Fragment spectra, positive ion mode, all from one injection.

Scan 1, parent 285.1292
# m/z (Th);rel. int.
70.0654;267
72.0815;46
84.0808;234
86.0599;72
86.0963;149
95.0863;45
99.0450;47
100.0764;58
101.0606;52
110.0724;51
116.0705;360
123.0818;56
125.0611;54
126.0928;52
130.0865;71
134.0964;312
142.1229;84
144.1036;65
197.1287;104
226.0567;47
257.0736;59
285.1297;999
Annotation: Precursor loses C3H9N to 226.0567. Small ions: 116.0705 C5H10NO2+, 101.0606 C5H9O2+, 100.0764 C5H10NO+, 99.0450 C5H7O2+, 95.0863 C7H11+, 86.0599 C4H8NO+, 84.0808 C5H10N+, 72.0815 C4H10N+, 70.0654 C4H8N+. Possible markers: 84.0808 (lysine or pipecolate immonium), 70.0654 (proline immonium). Tentative formulas, best first: C9H21N2O8+ (score 0.26, explains 76%). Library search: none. Eluted at 79 s.

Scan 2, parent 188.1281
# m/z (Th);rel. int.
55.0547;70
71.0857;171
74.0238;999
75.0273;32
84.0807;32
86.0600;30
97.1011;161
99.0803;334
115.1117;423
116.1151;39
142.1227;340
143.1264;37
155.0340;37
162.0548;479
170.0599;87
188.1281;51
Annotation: Tentatively 2-amino-4-oxononanoic acid, CCCCCC(=O)CC(N)C(=O)O (C9H17NO3, [M+H]+). Eluted at 84 s.
Peak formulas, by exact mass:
- 55.0547 C4H7+ loss of C5H11NO3
- 71.0857 C5H11+ loss of C4H7NO3
- 74.0238 C2H4NO2+ loss of C7H14O
- 97.1011 C7H13+ loss of C2H5NO3
- 99.0803 C6H11O+ loss of C3H7NO2
- 115.1117 C7H15O+ loss of C2H3NO2
- 142.1227 C8H16NO+ loss of CH2O2
- 188.1281 C9H18NO3+ precursor
Chance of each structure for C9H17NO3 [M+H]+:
- 2-amino-4-oxononanoic acid, CCCCCC(=O)CC(N)C(=O)O 68%
- not listed 32%

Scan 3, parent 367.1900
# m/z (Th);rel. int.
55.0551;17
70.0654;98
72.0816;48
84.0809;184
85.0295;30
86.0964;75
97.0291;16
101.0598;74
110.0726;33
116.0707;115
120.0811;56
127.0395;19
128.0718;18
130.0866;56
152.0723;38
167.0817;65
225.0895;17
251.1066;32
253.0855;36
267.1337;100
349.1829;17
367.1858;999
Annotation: Small ions: 130.0866 C6H12NO2+, 127.0395 C6H7O3+, 120.0811 C8H10N+, 116.0707 C5H10NO2+, 97.0291 C5H5O2+, 86.0964 C5H12N+, 84.0809 C5H10N+, 72.0816 C4H10N+, 70.0654 C4H8N+, 55.0551 C4H7+. Possible markers: 120.0811 (phenylalanine immonium), 86.0964 (leucine or isoleucine immonium), 84.0809 (lysine or pipecolate immonium). Tentative formulas, best first: C15H31N2O6S+ (score 0.32, explains 86%). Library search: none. Eluted at 84 s.

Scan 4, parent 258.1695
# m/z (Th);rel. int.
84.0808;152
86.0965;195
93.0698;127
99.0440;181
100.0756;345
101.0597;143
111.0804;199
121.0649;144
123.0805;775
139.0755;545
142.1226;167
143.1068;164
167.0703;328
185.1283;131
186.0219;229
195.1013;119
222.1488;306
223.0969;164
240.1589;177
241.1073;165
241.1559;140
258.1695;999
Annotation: Tentative composition C13H24NO4+. Eluted at 85 s.
Peak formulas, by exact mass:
- 84.0808 C5H10N+ loss of C8H14O4
- 86.0965 C5H12N+ loss of C8H12O4
- 93.0698 C7H9+ loss of C6H15NO4
- 99.0440 C5H7O2+ loss of C8H17NO2
- 100.0756 C5H10NO+ loss of C8H14O3
- 101.0597 C5H9O2+ loss of C8H15NO2
- 111.0804 C7H11O+ loss of C6H13NO3
- 121.0649 C8H9O+ loss of C5H15NO3
- 139.0755 C8H11O2+ loss of C5H13NO2
- 142.1226 C8H16NO+ loss of C5H8O3
- 143.1068 C8H15O2+ loss of C5H9NO2
- 195.1013 C11H15O3+ loss of C2H9NO
- 222.1488 C13H20NO2+ loss of 2 H2O
- 240.1589 C13H22NO3+ loss of H2O
- 258.1695 C13H24NO4+ precursor

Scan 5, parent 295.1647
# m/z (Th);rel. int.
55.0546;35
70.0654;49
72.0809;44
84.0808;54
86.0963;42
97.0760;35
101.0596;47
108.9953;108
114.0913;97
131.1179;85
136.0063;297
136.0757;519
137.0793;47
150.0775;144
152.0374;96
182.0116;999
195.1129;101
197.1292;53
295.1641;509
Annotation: The ion is C15H23N2O4+. Eluted at 86 s.

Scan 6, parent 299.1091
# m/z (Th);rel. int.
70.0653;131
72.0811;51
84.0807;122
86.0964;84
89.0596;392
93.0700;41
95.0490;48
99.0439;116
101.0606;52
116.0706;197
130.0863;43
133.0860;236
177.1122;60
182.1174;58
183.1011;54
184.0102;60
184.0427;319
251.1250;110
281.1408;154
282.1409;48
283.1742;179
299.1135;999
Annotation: Small ions: 101.0606 C5H9O2+, 93.0700 C7H9+, 89.0596 C4H9O2+, 86.0964 C5H12N+, 84.0807 C5H10N+, 72.0811 C4H10N+, 70.0653 C4H8N+. Possible markers: 89.0596 (polyethylene glycol unit), 86.0964 (leucine or isoleucine immonium), 84.0807 (lysine or pipecolate immonium). No confident formula. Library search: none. Eluted at 86 s.

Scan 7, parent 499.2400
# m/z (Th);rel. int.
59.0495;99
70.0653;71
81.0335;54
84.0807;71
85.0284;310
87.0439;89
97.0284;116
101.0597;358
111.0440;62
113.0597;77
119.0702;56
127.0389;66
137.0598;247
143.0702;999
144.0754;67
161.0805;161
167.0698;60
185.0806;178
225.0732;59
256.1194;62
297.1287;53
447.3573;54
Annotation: C21H39O13+; most likely C21H38O13 as [M+H]+. No structure assigned. Eluted at 88 s.
Peak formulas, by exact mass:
- 59.0495 C3H7O+
- 81.0335 C5H5O+
- 85.0284 C4H5O2+
- 87.0439 C4H7O2+
- 97.0284 C5H5O2+
- 101.0597 C5H9O2+
- 111.0440 C6H7O2+
- 113.0597 C6H9O2+
- 119.0702 C5H11O3+
- 127.0389 C6H7O3+
- 137.0598 C8H9O2+
- 143.0702 C7H11O3+
- 161.0805 C7H13O4+
- 167.0698 C9H11O3+
- 185.0806 C9H13O4+

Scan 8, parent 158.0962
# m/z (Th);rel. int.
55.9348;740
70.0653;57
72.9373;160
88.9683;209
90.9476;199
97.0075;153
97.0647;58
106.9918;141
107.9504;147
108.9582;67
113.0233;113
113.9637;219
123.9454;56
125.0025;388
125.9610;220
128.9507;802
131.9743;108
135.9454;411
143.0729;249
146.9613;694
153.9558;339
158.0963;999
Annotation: Tentative composition C11H12N+. May be an in-source fragment. Much of the strong signal is not assigned to this ion. Eluted at 89 s.

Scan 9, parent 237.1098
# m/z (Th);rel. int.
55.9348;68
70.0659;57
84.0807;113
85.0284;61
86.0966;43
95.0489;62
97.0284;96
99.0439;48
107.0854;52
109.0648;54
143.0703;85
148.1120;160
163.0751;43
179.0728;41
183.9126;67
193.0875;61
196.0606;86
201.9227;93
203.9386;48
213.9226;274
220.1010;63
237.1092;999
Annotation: Small ions: 107.0854 C8H11+, 86.0966 C5H12N+, 85.0284 C4H5O2+, 84.0807 C5H10N+, 70.0659 C4H8N+. Possible markers: 86.0966 (leucine or isoleucine immonium), 84.0807 (lysine or pipecolate immonium), 70.0659 (proline immonium). No confident formula. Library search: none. Eluted at 89 s.

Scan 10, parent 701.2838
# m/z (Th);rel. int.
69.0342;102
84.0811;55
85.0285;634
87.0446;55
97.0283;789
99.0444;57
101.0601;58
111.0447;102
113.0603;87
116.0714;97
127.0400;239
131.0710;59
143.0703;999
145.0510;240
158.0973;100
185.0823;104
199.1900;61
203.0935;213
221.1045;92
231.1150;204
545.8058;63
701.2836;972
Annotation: Small ions: 158.0973 C11H12N+, 131.0710 C6H11O3+, 116.0714 C5H10NO2+, 113.0603 C6H9O2+, 111.0447 C6H7O2+, 101.0601 C5H9O2+, 99.0444 C5H7O2+, 87.0446 C4H7O2+, 85.0285 C4H5O2+, 84.0811 C5H10N+, 69.0342 C4H5O+. No confident formula. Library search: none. Eluted at 90 s.

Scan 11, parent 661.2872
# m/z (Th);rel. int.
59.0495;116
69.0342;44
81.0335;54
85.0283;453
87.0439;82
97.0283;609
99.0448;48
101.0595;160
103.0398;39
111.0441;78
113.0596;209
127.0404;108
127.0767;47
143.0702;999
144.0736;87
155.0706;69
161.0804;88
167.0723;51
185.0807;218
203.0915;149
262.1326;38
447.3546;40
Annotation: C27H49O18+; most likely C27H48O18 as [M+H]+. No structure assigned. Eluted at 90 s.
Peak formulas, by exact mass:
- 59.0495 C3H7O+
- 69.0342 C4H5O+
- 81.0335 C5H5O+
- 85.0283 C4H5O2+
- 87.0439 C4H7O2+
- 97.0283 C5H5O2+
- 99.0448 C5H7O2+
- 101.0595 C5H9O2+
- 111.0441 C6H7O2+
- 113.0596 C6H9O2+
- 143.0702 C7H11O3+
- 155.0706 C8H11O3+
- 161.0804 C7H13O4+
- 185.0807 C9H13O4+
- 203.0915 C9H15O5+

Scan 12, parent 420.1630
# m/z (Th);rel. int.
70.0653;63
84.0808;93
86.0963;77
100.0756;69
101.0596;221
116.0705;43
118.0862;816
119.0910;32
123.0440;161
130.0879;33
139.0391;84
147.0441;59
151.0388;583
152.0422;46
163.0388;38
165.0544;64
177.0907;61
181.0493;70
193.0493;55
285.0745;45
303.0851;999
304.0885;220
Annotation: C21H26NO8+; most likely C21H25NO8 as [M+H]+. No structure assigned. Eluted at 91 s.
Peak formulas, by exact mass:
- 70.0653 C4H8N+
- 84.0808 C5H10N+
- 86.0963 C5H12N+
- 100.0756 C5H10NO+
- 101.0596 C5H9O2+
- 116.0705 C5H10NO2+
- 118.0862 C5H12NO2+
- 123.0440 C7H7O2+
- 139.0391 C7H7O3+
- 147.0441 C9H7O2+
- 151.0388 C8H7O3+
- 165.0544 C9H9O3+
- 177.0907 C11H13O2+
- 181.0493 C9H9O4+
- 193.0493 C10H9O4+
- 285.0745 C16H13O5+ loss of C5H13NO3
- 303.0851 C16H15O6+ loss of C5H11NO2
Chance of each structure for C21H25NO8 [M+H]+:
- CC(C)C(NCc1c(O)cc(O)c2c1OC(c1ccc(O)c(O)c1)C(O)C2)C(=O)O (in silico) 14%
- not listed 86%

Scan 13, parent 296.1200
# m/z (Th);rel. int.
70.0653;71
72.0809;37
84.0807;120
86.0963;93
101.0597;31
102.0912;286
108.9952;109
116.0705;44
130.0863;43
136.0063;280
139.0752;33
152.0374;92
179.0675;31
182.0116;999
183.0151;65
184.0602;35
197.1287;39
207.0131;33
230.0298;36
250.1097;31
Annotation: Small ions: 86.0963 C5H12N+, 84.0807 C5H10N+, 70.0653 C4H8N+. No confident formula. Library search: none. Eluted at 94 s.

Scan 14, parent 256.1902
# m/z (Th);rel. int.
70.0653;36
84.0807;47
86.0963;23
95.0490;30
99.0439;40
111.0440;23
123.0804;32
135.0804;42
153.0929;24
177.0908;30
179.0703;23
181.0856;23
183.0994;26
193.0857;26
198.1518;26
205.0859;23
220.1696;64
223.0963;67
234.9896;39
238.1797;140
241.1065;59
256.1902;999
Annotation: Tentative composition C14H26NO3+. Eluted at 95 s.
Peak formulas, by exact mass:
- 70.0653 C4H8N+ loss of C10H18O3
- 84.0807 C5H10N+ loss of C9H16O3
- 86.0963 C5H12N+ loss of C9H14O3
- 95.0490 C6H7O+ loss of C8H19NO2
- 99.0439 C5H7O2+ loss of C9H19NO
- 111.0440 C6H7O2+ loss of C8H19NO
- 135.0804 C9H11O+ loss of C5H15NO2
- 220.1696 C14H22NO+ loss of 2 H2O
- 238.1797 C14H24NO2+ loss of H2O
- 256.1902 C14H26NO3+ precursor

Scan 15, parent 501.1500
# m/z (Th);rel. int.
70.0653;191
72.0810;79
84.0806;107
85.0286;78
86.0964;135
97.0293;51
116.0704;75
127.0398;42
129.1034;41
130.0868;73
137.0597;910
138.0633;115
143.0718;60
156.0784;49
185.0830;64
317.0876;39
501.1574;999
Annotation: Small ions: 130.0868 C6H12NO2+, 116.0704 C5H10NO2+, 97.0293 C5H5O2+, 86.0964 C5H12N+, 85.0286 C4H5O2+, 84.0806 C5H10N+, 72.0810 C4H10N+, 70.0653 C4H8N+. Possible markers: 70.0653 (proline immonium). Tentative formulas, best first: C24H25N2O10+ (score 0.13, explains 87%). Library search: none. Eluted at 95 s.

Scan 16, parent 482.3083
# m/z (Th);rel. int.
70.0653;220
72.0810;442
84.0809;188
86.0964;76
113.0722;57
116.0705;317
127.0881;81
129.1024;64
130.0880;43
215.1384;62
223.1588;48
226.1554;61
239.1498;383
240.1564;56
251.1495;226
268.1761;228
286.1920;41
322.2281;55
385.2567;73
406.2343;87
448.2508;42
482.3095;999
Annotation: Tentative composition C22H40N7O5+. Eluted at 99 s.
Peak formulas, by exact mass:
- 70.0653 C4H8N+
- 72.0810 C4H10N+
- 84.0809 C5H10N+
- 86.0964 C5H12N+
- 116.0705 C5H10NO2+
- 129.1024 C6H13N2O+
- 215.1384 C10H19N2O3+
- 226.1554 C11H20N3O2+
- 239.1498 C11H19N4O2+
- 251.1495 C12H19N4O2+
- 268.1761 C12H22N5O2+
- 286.1920 C17H24N3O+ loss of C5H16N4O4
- 385.2567 C17H33N6O4+ loss of C5H7NO
- 482.3095 C22H40N7O5+ precursor

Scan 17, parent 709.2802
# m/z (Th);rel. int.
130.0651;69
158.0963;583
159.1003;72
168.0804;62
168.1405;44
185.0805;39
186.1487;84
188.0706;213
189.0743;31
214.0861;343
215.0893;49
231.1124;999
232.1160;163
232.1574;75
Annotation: Small ions: 158.0963 C11H12N+, 130.0651 C9H8N+. No confident formula. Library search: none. Eluted at 104 s.

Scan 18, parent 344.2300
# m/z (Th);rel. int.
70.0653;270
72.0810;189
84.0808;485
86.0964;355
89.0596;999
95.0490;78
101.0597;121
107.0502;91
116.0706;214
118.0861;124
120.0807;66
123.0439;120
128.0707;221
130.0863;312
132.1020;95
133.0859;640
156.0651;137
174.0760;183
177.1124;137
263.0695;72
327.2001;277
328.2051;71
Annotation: Tentative composition C14H34NO8+. Eluted at 107 s.
Peak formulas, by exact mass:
- 89.0596 C4H9O2+
- 95.0490 C6H7O+
- 101.0597 C5H9O2+
- 123.0439 C7H7O2+
- 133.0859 C6H13O3+
- 156.0651 C7H10NO3+ loss of C7H24O5
- 174.0760 C7H12NO4+ loss of C7H22O4
- 177.1124 C8H17O4+ loss of C6H17NO4
- 327.2001 C14H31O8+ loss of NH3

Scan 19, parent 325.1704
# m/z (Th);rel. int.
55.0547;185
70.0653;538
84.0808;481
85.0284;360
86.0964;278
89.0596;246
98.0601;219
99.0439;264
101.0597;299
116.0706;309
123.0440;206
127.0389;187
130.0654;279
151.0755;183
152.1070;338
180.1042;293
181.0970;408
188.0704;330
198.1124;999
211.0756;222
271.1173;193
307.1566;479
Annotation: Small ions: 130.0654 C9H8N+, 116.0706 C5H10NO2+, 89.0596 C4H9O2+, 86.0964 C5H12N+, 85.0284 C4H5O2+, 84.0808 C5H10N+, 70.0653 C4H8N+, 55.0547 C4H7+. Possible markers: 130.0654 (indole methylene), 89.0596 (polyethylene glycol unit), 86.0964 (leucine or isoleucine immonium). Tentative formulas, best first: C15H25N4O2S+ (score 0.14, explains 88%). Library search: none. Eluted at 108 s.

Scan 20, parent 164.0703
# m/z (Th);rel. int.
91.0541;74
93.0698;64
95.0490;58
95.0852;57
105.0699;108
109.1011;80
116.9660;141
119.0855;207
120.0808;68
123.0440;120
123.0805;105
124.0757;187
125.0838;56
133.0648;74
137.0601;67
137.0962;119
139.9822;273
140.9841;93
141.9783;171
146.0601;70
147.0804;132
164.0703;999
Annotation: Tentative composition C9H10NO2+. May be an in-source fragment. Eluted at 108 s.

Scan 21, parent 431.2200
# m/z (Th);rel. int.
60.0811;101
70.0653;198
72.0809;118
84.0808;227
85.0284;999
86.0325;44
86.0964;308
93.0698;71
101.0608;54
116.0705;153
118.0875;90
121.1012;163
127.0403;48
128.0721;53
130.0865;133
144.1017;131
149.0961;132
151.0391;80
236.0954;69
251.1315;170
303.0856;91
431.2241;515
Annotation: Small ions: 130.0865 C6H12NO2+, 121.1012 C9H13+, 116.0705 C5H10NO2+, 93.0698 C7H9+, 86.0964 C5H12N+, 85.0284 C4H5O2+, 84.0808 C5H10N+, 72.0809 C4H10N+, 70.0653 C4H8N+, 60.0811 C3H10N+. Possible markers: 86.0964 (leucine or isoleucine immonium), 85.0284 (the acylcarnitine marker), 84.0808 (lysine or pipecolate immonium). Tentative formulas, best first: C20H35N2O6S+ (score 0.11, explains 83%). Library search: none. Eluted at 110 s.

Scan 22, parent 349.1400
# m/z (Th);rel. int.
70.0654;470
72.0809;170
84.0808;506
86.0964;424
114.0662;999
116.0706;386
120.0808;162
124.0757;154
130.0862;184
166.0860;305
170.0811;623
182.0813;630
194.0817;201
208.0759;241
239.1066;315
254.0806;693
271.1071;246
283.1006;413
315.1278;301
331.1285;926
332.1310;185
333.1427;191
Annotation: Precursor loses H2O to 331.1285. Small ions: 120.0808 C8H10N+, 116.0706 C5H10NO2+, 86.0964 C5H12N+, 84.0808 C5H10N+, 72.0809 C4H10N+, 70.0654 C4H8N+. Possible markers: 120.0808 (phenylalanine immonium), 86.0964 (leucine or isoleucine immonium), 84.0808 (lysine or pipecolate immonium). No confident formula. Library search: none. Eluted at 110 s.

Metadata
Sample origin: Homo sapiens
Acquired on: Q Exactive
Preparation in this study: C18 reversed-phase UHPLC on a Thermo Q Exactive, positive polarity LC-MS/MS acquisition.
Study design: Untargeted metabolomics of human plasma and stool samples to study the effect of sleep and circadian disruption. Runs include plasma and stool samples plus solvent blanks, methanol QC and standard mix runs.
Material: feces
Method: C18 RP-UHPLC, positive mode, Q Exactive
Study: ONR HumanStudy
Keywords: Sleep
Repository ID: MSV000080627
